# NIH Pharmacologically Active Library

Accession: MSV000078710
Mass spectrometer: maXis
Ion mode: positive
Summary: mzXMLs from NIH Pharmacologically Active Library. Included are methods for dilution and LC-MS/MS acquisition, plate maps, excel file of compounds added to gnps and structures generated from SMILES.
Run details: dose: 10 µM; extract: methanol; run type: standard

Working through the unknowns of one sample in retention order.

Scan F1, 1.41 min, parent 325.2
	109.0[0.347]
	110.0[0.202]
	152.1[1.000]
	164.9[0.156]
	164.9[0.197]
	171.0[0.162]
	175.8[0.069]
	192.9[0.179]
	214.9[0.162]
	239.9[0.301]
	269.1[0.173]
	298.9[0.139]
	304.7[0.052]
[M+H]+ of C13H20N6O4; a weak lead is Valacyclovir, CC(C)C(N)C(=O)OCCOCn1cnc2c(O)nc(N)nc21 or something close to it.
Possible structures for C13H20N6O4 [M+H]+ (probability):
  Valacyclovir, CC(C)C(N)C(=O)OCCOCn1cnc2c(O)nc(N)nc21: 0.47
  not listed: 0.53

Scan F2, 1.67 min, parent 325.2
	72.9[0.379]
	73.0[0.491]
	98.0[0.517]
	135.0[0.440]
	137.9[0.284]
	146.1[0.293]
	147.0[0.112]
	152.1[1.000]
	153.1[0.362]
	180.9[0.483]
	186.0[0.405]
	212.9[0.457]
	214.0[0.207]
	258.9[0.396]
[M+H]+ of C13H20N6O4, probably Valacyclovir, CC(C)C(N)C(=O)OCCOCn1cnc2c(O)nc(N)nc21.

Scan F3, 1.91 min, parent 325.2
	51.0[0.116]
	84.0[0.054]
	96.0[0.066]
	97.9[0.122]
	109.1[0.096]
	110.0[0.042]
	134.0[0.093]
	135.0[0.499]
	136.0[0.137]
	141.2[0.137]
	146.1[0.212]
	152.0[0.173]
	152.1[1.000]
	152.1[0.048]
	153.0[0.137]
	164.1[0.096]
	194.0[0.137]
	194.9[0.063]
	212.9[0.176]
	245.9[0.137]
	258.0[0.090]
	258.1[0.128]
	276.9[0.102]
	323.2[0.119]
[M+H]+ of C13H20N6O4; a weak lead is Valacyclovir, CC(C)C(N)C(=O)OCCOCn1cnc2c(O)nc(N)nc21 or something close to it.
Possible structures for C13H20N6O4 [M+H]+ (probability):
  Valacyclovir, CC(C)C(N)C(=O)OCCOCn1cnc2c(O)nc(N)nc21: 0.39
  not listed: 0.61

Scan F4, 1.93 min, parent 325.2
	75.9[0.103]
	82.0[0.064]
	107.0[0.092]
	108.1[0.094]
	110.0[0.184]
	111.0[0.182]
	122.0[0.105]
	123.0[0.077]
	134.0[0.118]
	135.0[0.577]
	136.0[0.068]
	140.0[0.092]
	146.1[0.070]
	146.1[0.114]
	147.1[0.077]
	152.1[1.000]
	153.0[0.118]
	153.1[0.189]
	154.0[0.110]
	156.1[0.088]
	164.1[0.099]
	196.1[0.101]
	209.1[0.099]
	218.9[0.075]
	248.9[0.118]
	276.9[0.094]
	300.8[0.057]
Tentatively Valacyclovir, CC(C)C(N)C(=O)OCCOCn1cnc2c(O)nc(N)nc21 (C13H20N6O4, [M+H]+).
Possible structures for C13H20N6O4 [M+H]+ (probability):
  Valacyclovir, CC(C)C(N)C(=O)OCCOCn1cnc2c(O)nc(N)nc21: 0.58
  CCCC(N)C(=O)OCCOCn1cnc2c(=O)[nH]c(N)nc21: 0.04
  not listed: 0.38

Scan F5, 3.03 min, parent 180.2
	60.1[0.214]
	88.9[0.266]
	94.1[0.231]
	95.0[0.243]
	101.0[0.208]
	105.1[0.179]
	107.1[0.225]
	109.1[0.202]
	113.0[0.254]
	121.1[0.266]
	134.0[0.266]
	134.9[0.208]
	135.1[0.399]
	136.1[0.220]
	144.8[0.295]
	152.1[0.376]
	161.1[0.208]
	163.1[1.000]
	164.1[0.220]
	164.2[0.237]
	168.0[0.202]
Ion formula C12H22N+; adduct and structure open.

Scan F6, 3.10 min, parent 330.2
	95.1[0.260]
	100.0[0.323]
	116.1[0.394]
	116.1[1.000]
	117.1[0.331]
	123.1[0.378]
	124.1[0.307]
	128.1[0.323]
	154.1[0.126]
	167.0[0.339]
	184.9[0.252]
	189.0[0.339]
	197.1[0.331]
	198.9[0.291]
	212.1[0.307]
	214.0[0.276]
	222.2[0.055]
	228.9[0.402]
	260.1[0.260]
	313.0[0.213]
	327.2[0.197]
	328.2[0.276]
Ion formula C17H32NO5+; adduct and structure open. A better scan would help confirm this.

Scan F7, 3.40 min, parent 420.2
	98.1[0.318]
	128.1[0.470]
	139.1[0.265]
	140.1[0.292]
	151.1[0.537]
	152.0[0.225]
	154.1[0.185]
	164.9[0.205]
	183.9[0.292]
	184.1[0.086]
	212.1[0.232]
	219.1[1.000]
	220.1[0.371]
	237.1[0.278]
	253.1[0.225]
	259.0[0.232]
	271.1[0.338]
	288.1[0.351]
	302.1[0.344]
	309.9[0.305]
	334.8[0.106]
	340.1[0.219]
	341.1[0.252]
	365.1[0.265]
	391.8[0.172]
Best ion formula, uncertain: C21H27ClN3O2S+. A better scan would help confirm this.
Possible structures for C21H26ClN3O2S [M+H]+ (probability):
  O=S1c2ccccc2N(CCCN2CCN(CCO)CC2)c2cc(Cl)ccc21: 0.27
  OCCN1CCN(CCCN2c3ccc(O)cc3Sc3ccc(Cl)cc32)CC1: 0.05
  not listed: 0.68

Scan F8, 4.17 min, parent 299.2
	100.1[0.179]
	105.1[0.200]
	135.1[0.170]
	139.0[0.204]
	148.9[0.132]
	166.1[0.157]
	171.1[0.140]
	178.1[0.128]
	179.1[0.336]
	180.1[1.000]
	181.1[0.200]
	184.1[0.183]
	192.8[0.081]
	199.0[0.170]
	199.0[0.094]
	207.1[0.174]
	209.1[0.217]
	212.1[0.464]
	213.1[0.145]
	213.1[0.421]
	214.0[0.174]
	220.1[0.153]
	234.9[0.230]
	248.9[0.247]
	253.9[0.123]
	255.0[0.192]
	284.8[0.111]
Ion formula C18H23N2S+; adduct and structure open.

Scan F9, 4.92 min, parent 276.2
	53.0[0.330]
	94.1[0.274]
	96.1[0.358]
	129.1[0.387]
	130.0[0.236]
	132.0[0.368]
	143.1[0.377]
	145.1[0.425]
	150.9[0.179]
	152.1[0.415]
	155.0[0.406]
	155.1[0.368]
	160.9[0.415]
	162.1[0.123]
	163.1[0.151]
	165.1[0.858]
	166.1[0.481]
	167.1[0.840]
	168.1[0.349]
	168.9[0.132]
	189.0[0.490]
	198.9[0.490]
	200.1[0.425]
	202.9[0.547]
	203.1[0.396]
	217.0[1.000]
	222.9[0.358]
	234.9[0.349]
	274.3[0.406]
Ion formula C20H22N+; adduct and structure open. This ion alone may not settle the call.

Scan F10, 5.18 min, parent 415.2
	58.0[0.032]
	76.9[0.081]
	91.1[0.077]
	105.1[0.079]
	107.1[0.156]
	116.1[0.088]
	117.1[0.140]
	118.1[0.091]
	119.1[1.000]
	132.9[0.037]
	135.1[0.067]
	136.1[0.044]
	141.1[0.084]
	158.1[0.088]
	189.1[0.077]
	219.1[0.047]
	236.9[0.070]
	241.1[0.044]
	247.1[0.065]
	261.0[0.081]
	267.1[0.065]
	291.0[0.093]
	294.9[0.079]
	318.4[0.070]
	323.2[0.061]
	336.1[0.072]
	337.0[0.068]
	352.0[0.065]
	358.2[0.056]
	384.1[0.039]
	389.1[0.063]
Ion formula C24H31O6+; adduct and structure open. A better scan would help confirm this.

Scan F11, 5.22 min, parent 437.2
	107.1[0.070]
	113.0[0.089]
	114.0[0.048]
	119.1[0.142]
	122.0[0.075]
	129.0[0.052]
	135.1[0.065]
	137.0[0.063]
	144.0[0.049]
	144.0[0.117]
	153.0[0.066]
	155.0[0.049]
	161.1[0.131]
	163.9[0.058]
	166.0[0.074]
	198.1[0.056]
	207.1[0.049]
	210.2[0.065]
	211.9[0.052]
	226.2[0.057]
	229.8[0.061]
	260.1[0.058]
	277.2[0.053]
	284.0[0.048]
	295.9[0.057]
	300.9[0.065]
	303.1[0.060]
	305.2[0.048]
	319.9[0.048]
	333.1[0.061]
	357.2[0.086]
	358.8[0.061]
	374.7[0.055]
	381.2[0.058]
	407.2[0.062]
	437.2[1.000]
Best ion formula, uncertain: C24H30NaO6+. This ion alone may not settle the call.

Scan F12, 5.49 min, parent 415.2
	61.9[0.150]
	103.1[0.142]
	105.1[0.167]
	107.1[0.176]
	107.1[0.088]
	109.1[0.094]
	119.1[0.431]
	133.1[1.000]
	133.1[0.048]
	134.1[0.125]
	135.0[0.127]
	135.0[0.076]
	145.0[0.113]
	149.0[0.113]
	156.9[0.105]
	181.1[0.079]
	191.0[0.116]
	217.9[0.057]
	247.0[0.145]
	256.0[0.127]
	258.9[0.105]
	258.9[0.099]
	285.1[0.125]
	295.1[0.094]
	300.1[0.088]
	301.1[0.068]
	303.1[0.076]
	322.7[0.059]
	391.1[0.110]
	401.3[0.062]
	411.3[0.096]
Likely formula C22H32O6 ([M+Na]+, ion C22H32NaO6+). A better scan would help confirm this.
Possible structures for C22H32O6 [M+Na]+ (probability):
  CC(=O)OCC(=CC(=O)O)CCC1C(C=O)=CC(O)C2C(C)(C)CCCC12C: 0.24
  not listed: 0.76

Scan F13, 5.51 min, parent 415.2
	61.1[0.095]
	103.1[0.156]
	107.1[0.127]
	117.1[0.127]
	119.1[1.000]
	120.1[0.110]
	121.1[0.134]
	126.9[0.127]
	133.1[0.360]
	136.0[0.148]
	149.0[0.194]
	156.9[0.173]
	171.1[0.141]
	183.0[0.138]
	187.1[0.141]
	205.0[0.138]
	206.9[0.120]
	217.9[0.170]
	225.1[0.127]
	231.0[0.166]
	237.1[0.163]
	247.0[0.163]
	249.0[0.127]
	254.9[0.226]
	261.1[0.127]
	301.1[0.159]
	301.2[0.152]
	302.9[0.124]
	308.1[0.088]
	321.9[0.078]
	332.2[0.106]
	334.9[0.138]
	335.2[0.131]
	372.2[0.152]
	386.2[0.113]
Best ion formula, uncertain: C24H31O6+. A better scan would help confirm this.

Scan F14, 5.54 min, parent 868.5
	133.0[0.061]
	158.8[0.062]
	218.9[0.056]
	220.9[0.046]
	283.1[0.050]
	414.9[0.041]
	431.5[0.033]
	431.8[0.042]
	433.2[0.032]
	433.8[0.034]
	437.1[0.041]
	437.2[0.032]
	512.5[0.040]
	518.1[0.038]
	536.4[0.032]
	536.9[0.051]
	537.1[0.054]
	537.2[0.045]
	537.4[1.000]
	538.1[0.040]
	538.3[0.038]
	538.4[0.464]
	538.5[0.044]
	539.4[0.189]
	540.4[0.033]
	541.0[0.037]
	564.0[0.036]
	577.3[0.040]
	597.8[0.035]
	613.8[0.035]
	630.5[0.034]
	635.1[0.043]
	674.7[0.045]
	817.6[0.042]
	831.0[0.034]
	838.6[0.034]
Best ion formula, uncertain: C45H74NO15+. A better scan would help confirm this.

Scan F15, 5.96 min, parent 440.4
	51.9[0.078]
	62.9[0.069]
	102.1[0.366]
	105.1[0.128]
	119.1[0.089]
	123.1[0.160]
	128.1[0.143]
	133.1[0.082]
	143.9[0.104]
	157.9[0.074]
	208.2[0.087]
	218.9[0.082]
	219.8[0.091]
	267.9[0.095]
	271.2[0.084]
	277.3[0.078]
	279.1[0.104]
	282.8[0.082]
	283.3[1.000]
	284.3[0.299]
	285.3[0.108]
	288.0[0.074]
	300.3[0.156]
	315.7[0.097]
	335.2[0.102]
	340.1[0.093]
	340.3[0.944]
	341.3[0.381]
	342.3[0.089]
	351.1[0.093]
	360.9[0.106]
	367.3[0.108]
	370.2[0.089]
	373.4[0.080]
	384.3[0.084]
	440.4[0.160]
Likely formula C27H53NO3 ([M+H]+, ion C27H54NO3+). A better scan would help confirm this.
Possible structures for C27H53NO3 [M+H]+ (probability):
  CCCCCCCCCCCCCCCC(=O)OCCN1C(C)(C)CC(O)CC1(C)C (in silico): 0.18
  not listed: 0.82

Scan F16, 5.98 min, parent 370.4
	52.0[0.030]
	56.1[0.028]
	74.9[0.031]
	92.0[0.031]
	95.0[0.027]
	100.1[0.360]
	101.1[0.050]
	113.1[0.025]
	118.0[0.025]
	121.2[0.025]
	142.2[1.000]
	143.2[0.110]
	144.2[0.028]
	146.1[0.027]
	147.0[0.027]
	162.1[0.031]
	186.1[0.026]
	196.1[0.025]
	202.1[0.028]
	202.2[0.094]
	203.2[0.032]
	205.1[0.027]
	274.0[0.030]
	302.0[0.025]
Best ion formula, uncertain: C23H48NO2+. A better scan would help confirm this.
